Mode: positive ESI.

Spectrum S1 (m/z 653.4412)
- 119.086: 32 = C9H11+
- 262.985: 4
- 533.344: 4 = C31H49O7+
- 636.334: 2
- 653.437: 100 = precursor
Which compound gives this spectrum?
Best ion formula, uncertain: C40H61O7+. Another ion of the same compound would help confirm this. RT = 5.5 min

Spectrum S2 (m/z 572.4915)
- 102.128: 3
- 137.130: 2
- 155.144: 5 = C10H19O+
- 182.195: 3
- 252.980: 3
- 327.254: 8 = C19H35O4+
- 355.283: 27 = C21H39O4+
- 383.316: 100 = C23H43O4+
- 411.345: 33 = C25H47O4+
- 413.263: 3
- 414.262: 2
- 537.324: 3
- 572.485: 87 = precursor
Best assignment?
Likely formula C33H62O6 ([M+NH4]+, ion C33H66NO6+). RT = 6.0 min

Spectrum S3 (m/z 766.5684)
- 184.073: 18 = C5H15NO4P+
- 526.328: 1 = C28H49NO6P+
- 579.533: 7 = C37H71O4+
- 580.536: 16
- 581.540: 30
- 625.520: 2
- 749.552: 1 = C44H78O7P+ (loss of NH3)
- 766.572: 100 = precursor
Which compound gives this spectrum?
Best ion formula, uncertain: C44H81NO7P+. A better scan would help confirm this. RT = 6.4 min

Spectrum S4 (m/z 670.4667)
- 119.086: 20 = C9H11+
- 129.055: 2
- 135.078: 3
- 239.235: 17
- 367.284: 5 = C22H39O4+
- 385.293: 47 = C22H41O5+
- 501.359: 27 = C31H49O5+
- 519.366: 72 = C31H51O6+
- 653.440: 100 = C40H61O7+ (loss of NH3)
- 670.467: 63 = precursor
What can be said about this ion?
Best ion formula, uncertain: C40H64NO7+. RT = 5.1 min

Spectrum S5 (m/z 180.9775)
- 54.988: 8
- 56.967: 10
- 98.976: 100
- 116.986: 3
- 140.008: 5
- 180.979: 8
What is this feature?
Likely inorganic or metal-containing ion. RT = 5.6 min

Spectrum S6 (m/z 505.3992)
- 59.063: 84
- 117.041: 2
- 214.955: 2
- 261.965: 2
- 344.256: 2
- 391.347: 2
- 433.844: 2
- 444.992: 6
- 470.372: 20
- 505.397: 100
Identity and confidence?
Ion formula C30H53N2O4+; adduct and structure open. Another ion of the same compound would help confirm this. RT = 5.6 min

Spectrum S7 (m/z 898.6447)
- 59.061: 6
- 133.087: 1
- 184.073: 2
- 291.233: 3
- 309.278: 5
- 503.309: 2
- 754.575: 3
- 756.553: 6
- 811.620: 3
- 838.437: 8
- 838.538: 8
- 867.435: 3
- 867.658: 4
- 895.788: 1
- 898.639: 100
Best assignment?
Low-mass fragments fit 133.087 C6H13O3+, 59.061 C2H7N2+. RT = 6.5 min

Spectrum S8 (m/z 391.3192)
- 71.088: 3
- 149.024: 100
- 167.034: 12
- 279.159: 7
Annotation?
Best ion formula, uncertain: C25H43O3+. The call may need more than this one scan. RT = 6.0 min

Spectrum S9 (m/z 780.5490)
- 146.981: 1 = C2H5NaO4P+
- 575.504: 3
- 597.487: 12
- 721.478: 15 = C39H71NaO8P+ (loss of C3H9N)
- 780.552: 100 = precursor
Annotation?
Likely formula C42H80NO8P ([M+Na]+, ion C42H80NNaO8P+). RT = 6.2 min

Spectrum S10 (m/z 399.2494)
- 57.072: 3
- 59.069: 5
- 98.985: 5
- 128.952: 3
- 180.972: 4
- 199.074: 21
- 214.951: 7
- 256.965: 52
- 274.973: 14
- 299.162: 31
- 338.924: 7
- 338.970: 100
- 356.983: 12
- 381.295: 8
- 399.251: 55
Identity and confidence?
Best ion formula, uncertain: C18H40O7P+. Some main peaks are unassigned, so the spectrum may be mixed. RT = 5.2 min

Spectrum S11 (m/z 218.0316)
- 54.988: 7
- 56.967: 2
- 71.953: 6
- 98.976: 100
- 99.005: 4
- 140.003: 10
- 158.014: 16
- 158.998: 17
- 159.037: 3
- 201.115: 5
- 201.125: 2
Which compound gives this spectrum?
Reads as calcium adduct ion (CaC6H12NO5+). RT = 5.3 min

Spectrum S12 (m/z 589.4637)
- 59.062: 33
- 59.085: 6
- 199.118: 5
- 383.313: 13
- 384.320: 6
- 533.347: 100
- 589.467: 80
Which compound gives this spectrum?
Low-mass fragments fit 59.085 C4H11+, 59.062 C2H7N2+. RT = 5.7 min

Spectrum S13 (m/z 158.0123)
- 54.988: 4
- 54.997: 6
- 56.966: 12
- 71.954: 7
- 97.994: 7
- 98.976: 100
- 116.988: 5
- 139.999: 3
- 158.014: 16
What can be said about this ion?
Likely inorganic or metal-containing ion. RT = 6.3 min

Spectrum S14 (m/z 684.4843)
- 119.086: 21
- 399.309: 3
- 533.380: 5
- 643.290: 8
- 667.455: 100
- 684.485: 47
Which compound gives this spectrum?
Low-mass fragments fit 119.086 C9H11+. RT = 5.8 min

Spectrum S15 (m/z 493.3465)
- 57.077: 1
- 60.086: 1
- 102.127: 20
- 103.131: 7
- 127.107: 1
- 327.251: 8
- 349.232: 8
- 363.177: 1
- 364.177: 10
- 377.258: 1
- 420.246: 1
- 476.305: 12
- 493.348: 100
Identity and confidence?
Ion formula C27H50NaO6+; adduct and structure open. A better scan would help confirm this. RT = 5.1 min

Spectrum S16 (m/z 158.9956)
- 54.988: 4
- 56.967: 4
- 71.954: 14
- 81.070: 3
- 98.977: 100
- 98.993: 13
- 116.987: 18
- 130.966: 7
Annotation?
Likely inorganic or metal-containing ion. RT = 5.6 min

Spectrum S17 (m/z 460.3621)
- 57.073: 5
- 67.058: 2
- 69.046: 3
- 71.088: 3
- 99.077: 2
- 127.112: 13 = C8H15O+
- 155.143: 5 = C10H19O+
- 157.140: 2
- 174.150: 3
- 175.153: 4
- 271.189: 47 = C13H28NaO4+
- 299.187: 6
- 299.220: 81 = C15H32NaO4+
- 327.251: 45 = C17H36NaO4+
- 327.284: 5
- 327.320: 12
- 355.281: 49 = C19H40NaO4+
- 363.315: 3
- 380.333: 4
- 383.312: 9 = C21H44NaO4+ (loss of C2H7NO2)
- 415.210: 3
- 425.357: 3
- 460.365: 100 = precursor
Which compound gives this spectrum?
Best ion formula, uncertain: C23H51NNaO6+. Another ion of the same compound would help confirm this. RT = 5.2 min

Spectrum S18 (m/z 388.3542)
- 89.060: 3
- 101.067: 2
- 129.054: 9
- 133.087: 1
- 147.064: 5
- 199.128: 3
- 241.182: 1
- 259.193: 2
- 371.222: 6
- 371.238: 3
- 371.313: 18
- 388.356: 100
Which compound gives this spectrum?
Ion formula C24H47NNaO+; adduct and structure open. Another ion of the same compound would help confirm this. RT = 5.5 min

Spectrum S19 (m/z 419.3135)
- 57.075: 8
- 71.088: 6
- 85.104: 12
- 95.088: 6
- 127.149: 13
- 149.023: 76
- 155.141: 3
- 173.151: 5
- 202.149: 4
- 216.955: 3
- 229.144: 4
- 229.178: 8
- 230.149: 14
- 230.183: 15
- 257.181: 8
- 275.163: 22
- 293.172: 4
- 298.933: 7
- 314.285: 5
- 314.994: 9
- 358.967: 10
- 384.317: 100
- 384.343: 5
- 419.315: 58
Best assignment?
Likely formula C26H42O4 ([M+H]+, ion C26H43O4+). RT = 6.3 min

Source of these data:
Source: Homo sapiens
Study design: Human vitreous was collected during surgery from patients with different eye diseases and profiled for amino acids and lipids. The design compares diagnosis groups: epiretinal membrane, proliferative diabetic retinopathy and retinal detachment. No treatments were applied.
Method: positive mode
Clinical group: proliferative diabetic retinopathy
Material: vitreous body
Title: Metabolomics Workbench ST000699 - GNPS - Human vitreous amino acid & lipid analysis
Accession: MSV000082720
